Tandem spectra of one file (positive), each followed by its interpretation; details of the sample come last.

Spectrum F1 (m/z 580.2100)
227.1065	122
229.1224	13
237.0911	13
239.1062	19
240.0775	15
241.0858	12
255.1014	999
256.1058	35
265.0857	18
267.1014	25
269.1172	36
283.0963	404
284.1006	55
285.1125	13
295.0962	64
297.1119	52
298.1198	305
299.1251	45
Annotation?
No formula scored well. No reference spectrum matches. RT 5.6 min.

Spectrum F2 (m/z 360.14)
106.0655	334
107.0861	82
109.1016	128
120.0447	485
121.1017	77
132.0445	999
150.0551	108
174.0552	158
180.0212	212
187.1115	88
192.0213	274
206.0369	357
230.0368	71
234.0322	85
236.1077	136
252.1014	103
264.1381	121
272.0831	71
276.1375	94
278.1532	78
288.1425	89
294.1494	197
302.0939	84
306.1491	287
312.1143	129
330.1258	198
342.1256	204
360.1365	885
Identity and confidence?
Low-mass fragments fit 109.1016 C8H13+, 107.0861 C8H11+, 106.0655 C7H8N+. No formula scored well. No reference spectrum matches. RT 5.6 min.

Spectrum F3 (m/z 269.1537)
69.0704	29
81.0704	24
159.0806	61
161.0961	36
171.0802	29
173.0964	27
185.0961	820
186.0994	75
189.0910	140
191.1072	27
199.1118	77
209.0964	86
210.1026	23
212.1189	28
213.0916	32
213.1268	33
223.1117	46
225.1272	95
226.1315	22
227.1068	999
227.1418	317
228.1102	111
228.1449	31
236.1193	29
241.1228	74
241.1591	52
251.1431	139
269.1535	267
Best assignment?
No formula scored well. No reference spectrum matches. RT 5.7 min.

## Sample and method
Species: Euphorbiaceae
Acquired on: Q-Exactive Plus
Preparation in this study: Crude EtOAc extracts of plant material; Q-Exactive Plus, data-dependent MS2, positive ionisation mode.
Extract: ethyl acetate
Material: plant crude extract
Method: Q-Exactive Plus, ddMS2, positive mode
Setting: New Caledonia
Study: New Caledonian Euphorbiaceae part1
Keywords: euphorbiaceae, new-caledonia
